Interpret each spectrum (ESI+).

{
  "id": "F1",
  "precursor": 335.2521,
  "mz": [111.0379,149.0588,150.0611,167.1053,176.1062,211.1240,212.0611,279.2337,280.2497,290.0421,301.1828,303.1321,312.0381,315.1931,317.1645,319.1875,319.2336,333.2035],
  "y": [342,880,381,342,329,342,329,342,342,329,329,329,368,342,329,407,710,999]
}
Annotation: Tentative composition C19H36NaO3+. Another ion of the same compound would help confirm this. Elutes at 289 s.

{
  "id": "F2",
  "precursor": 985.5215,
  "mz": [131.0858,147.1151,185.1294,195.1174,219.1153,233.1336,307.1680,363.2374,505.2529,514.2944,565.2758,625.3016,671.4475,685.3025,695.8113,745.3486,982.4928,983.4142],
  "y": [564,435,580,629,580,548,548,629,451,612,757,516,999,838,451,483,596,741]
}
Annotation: Tentative composition C51H78NaO17+. Another ion of the same compound would help confirm this. Elutes at 350 s.
Assigned peaks: 745.3486: C34H58NaO16+; 363.2374: C18H35O7+; 233.1336: C18H17+; 195.1174: C15H15+; 131.0858: C10H11+

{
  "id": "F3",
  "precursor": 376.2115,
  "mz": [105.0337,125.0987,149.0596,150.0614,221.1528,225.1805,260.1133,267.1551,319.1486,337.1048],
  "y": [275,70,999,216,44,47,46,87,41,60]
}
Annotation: Tentative composition C21H30NO5+. This scan alone may not settle the call. Elutes at 326 s.
Assigned peaks: 319.1486: C18H23O5+ loss of C3H7N; 267.1551: C15H23O4+ loss of C6H7NO; 221.1528: C14H21O2+ loss of C7H9NO3; 149.0596: C9H9O2+; 105.0337: C7H5O+

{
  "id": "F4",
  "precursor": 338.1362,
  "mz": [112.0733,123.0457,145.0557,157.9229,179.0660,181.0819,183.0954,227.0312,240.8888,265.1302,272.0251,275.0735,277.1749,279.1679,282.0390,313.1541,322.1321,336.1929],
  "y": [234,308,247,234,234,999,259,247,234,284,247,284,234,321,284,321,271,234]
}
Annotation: Tentative composition C18H21NNaO4+. Another ion of the same compound would help confirm this. Elutes at 110 s.

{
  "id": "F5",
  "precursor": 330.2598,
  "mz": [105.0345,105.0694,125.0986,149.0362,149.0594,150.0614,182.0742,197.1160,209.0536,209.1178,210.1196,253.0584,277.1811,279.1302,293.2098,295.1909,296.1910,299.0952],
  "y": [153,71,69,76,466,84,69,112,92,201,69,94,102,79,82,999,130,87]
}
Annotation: Tentative composition C18H36NO4+. This scan alone may not settle the call. Much of the strong signal is not assigned to this ion. Elutes at 226 s.

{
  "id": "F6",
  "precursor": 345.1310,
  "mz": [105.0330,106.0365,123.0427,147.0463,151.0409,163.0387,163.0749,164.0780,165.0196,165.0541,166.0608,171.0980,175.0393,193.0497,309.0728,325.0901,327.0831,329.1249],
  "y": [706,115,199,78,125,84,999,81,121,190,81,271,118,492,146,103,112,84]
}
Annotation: Tentative composition C19H21O6+. Elutes at 125 s.
Assigned peaks: 193.0497: C10H9O4+ loss of C9H12O2; 175.0393: C10H7O3+ loss of C9H14O3; 165.0541: C9H9O3+ loss of C10H12O3; 163.0749: C10H11O2+ loss of C9H10O4; 163.0387: C9H7O3+ loss of C10H14O3; 123.0427: C7H7O2+; 105.0330: C7H5O+

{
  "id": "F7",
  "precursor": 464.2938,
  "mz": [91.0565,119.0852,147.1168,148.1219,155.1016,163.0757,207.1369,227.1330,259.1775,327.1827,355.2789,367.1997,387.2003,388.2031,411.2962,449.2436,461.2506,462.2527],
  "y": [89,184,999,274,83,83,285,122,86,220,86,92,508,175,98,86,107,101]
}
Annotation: [M+H]+ of C28H37N3O3; best candidate, uncertain: Bilastine, CCOCCn1c(C2CCN(CCc3ccc(C(C)(C)C(=O)O)cc3)CC2)nc2ccccc21. Elutes at 292 s.
Assigned peaks: 387.2003: C25H27N2O2+ loss of C3H11NO; 259.1775: C16H23N2O+; 207.1369: C13H19O2+; 163.0757: C10H11O2+; 147.1168: C11H15+; 119.0852: C9H11+
Ranked candidates for C28H37N3O3 [M+H]+: Bilastine, CCOCCn1c(C2CCN(CCc3ccc(C(C)(C)C(=O)O)cc3)CC2)nc2ccccc21, p=0.57; not listed, p=0.43

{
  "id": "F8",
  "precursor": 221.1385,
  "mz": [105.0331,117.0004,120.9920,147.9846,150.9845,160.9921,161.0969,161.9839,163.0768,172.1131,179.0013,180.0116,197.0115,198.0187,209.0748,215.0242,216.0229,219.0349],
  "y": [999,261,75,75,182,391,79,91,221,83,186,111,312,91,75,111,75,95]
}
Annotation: Tentative composition C10H21O5+. Possibly formed in the source. Much of the strong signal is not assigned to this ion. Elutes at 366 s.

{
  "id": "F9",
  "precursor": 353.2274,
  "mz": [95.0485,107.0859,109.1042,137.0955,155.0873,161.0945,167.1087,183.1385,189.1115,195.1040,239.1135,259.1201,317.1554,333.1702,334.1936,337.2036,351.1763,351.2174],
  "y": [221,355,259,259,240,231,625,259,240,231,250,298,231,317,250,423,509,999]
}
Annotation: Tentative composition C18H34NaO5+. Another ion of the same compound would help confirm this. Elutes at 281 s.

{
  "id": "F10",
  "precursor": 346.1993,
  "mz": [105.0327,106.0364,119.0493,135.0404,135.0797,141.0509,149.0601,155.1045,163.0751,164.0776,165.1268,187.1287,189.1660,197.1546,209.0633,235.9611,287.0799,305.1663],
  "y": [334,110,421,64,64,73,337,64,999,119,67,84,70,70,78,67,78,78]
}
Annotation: Tentative composition C20H28NO4+. This scan alone may not settle the call. Elutes at 342 s.
Assigned peaks: 197.1546: C12H21O2+ loss of C8H7NO2; 165.1268: C11H17O+ loss of C9H11NO3; 163.0751: C10H11O2+ loss of C10H17NO2; 155.1045: C9H15O2+ loss of C11H13NO2; 149.0601: C9H9O2+ loss of C11H19NO2; 135.0797: C9H11O+; 119.0493: C8H7O+; 105.0327: C7H5O+

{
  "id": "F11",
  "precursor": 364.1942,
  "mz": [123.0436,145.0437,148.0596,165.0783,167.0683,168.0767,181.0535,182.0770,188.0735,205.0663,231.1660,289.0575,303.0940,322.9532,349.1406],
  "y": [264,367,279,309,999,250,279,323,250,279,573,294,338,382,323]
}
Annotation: Tentative composition C19H27N2O5+. The selected precursor is its M+1 isotope peak. Elutes at 74 s.

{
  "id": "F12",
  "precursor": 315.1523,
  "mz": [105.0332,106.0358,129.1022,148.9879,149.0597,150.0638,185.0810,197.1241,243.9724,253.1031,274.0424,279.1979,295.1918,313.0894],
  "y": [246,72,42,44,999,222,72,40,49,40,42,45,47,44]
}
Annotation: Tentative composition C17H24NaO4+. Elutes at 50 s.
Assigned peaks: 185.0810: C9H13O4+ loss of C8H11Na; 149.0597: C9H9O2+ loss of C8H15NaO2; 105.0332: C7H5O+
Ranked candidates for C17H24O4 [M+Na]+: 2-octanoyloxyethyl benzoate, CCCCCCCC(=O)OCCOC(=O)c1ccccc1, p=0.19; 2-(2-ethylhexanoyloxy)ethyl benzoate, CCCCC(CC)C(=O)OCCOC(=O)c1ccccc1, p=0.05; not listed, p=0.76

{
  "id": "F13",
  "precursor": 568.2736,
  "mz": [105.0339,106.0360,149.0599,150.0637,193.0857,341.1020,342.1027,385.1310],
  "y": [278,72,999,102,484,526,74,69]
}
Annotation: Tentative composition C28H42NO11+. Elutes at 360 s.
Assigned peaks: 341.1020: C12H21O11+; 193.0857: C11H13O3+; 149.0599: C9H9O2+; 105.0339: C7H5O+

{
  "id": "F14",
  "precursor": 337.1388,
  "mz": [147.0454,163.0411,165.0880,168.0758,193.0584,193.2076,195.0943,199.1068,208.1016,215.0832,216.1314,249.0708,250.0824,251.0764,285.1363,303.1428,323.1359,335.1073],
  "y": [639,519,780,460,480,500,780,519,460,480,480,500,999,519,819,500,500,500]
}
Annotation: Tentative composition C19H22NaO4+. Another ion of the same compound would help confirm this. Elutes at 151 s.

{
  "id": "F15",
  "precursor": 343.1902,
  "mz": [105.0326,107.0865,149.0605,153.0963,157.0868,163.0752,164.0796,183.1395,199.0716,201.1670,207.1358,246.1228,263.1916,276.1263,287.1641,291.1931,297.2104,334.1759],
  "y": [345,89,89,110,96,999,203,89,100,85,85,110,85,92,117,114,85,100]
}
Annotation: Tentative composition C21H27O4+. Elutes at 267 s.
Assigned peaks: 287.1641: C18H23O3+ loss of C3H4O; 207.1358: C13H19O2+ loss of C8H8O2; 163.0752: C10H11O2+ loss of C11H16O2; 157.0868: C8H13O3+ loss of C13H14O; 149.0605: C9H9O2+ loss of C12H18O2; 107.0865: C8H11+; 105.0326: C7H5O+

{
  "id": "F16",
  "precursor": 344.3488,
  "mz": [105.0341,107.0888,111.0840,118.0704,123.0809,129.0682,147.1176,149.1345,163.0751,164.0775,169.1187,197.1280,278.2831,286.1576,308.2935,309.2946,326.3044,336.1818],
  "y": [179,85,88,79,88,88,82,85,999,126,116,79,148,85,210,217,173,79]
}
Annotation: Tentative composition C21H46NO2+. This scan alone may not settle the call. Elutes at 315 s.

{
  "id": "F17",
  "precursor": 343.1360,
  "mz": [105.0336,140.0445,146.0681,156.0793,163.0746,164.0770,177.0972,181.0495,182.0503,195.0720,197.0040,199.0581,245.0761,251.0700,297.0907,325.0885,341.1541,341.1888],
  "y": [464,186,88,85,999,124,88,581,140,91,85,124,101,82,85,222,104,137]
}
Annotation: Tentative composition C17H19N4O4+. This scan alone may not settle the call. Elutes at 161 s.
Assigned peaks: 177.0972: C5H13N4O3+ loss of C12H6O; 163.0746: C10H11O2+ loss of C7H8N4O2; 156.0793: C11H10N+ loss of C6H9N3O4; 140.0445: C5H6N3O2+; 105.0336: C7H5O+

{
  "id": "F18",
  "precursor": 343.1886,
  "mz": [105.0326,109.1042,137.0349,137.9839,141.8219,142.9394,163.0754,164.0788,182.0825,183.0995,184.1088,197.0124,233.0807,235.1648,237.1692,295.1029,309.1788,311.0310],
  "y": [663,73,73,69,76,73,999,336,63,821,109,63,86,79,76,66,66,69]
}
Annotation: Tentative composition C21H27O4+. Elutes at 88 s.
Assigned peaks: 233.0807: C13H13O4+ loss of C8H14; 183.0995: C10H15O3+ loss of C11H12O; 163.0754: C10H11O2+ loss of C11H16O2; 105.0326: C7H5O+

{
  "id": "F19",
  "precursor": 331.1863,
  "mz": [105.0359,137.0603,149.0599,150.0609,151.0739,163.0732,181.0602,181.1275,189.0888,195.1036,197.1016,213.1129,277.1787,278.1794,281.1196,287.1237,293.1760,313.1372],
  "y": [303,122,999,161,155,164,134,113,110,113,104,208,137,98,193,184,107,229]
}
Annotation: Tentative composition C20H27O4+. This scan alone may not settle the call. Elutes at 200 s.
Assigned peaks: 293.1760: C17H25O4+ loss of C3H2; 287.1237: C17H19O4+ loss of C3H8; 277.1787: C17H25O3+ loss of C3H2O; 213.1129: C11H17O4+ loss of C9H10; 189.0888: C12H13O2+ loss of C8H14O2; 163.0732: C10H11O2+ loss of C10H16O2; 151.0739: C9H11O2+ loss of C11H16O2; 149.0599: C9H9O2+ loss of C11H18O2; 137.0603: C8H9O2+ loss of C12H18O2

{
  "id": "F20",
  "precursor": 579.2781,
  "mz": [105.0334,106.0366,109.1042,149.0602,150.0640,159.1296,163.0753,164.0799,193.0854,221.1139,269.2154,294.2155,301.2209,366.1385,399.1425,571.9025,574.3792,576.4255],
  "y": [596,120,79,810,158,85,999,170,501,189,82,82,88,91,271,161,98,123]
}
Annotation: Tentative composition C30H43O11+. Elutes at 390 s.
Assigned peaks: 221.1139: C13H17O3+; 193.0854: C11H13O3+; 163.0753: C10H11O2+; 149.0602: C9H9O2+; 105.0334: C7H5O+
Ranked candidates for C30H42O11 [M+H]+: O=C(OCCOCCOCCOCCOCCOCCOCCOCCOC(=O)c1ccccc1)c1ccccc1, p=0.22; not listed, p=0.78

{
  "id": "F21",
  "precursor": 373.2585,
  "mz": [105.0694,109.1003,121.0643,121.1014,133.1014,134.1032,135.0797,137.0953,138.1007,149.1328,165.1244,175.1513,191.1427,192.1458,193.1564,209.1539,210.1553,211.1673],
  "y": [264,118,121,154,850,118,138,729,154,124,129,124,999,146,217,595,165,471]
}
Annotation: Tentative composition C20H37O6+. Elutes at 177 s.
Assigned peaks: 211.1673: C13H23O2+ loss of C7H14O4; 209.1539: C13H21O2+ loss of C7H16O4; 193.1564: C13H21O+ loss of C7H16O5; 191.1427: C13H19O+ loss of C7H18O5; 149.1328: C11H17+; 137.0953: C9H13O+; 135.0797: C9H11O+; 133.1014: C10H13+; 121.1014: C9H13+; 121.0643: C8H9O+; 109.1003: C8H13+; 105.0694: C8H9+

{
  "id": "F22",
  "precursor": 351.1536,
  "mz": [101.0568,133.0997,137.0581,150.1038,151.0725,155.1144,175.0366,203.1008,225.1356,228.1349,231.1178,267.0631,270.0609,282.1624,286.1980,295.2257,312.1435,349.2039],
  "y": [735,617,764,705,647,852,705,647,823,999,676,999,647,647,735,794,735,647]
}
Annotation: Tentative composition C20H24NaO4+. Another ion of the same compound would help confirm this. Elutes at 340 s.

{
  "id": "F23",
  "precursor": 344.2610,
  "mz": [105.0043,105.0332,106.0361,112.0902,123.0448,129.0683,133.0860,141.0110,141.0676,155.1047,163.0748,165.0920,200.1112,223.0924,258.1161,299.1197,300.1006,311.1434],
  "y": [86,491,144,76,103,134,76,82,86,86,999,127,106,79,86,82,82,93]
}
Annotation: Tentative composition C22H34NO2+. This scan alone may not settle the call. Elutes at 139 s.
Assigned peaks: 165.0920: C10H13O2+ loss of C12H21N; 163.0748: C10H11O2+ loss of C12H23N; 155.1047: C9H15O2+ loss of C13H19N; 141.0676: C11H9+; 129.0683: C10H9+; 123.0448: C7H7O2+; 105.0332: C7H5O+

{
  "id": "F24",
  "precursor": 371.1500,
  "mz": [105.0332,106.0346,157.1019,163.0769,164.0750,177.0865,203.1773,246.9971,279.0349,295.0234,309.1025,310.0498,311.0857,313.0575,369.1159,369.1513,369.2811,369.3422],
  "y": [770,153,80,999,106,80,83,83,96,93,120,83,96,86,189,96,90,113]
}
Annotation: Composition C21H23O6+; not identified further. Elutes at 366 s.

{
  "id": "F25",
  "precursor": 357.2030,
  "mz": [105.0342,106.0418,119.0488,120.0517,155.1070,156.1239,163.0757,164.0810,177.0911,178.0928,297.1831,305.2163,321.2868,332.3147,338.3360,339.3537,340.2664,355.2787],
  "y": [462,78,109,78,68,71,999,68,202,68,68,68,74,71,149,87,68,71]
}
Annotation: Tentative composition C22H29O4+. This scan alone may not settle the call. Elutes at 385 s.
Assigned peaks: 297.1831: C20H25O2+ loss of C2H4O2; 177.0911: C11H13O2+ loss of C11H16O2; 163.0757: C10H11O2+ loss of C12H18O2; 155.1070: C9H15O2+; 119.0488: C8H7O+; 105.0342: C7H5O+

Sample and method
Species: Homo sapiens
MS platform: maXis
This injection: material: skin swab
Study: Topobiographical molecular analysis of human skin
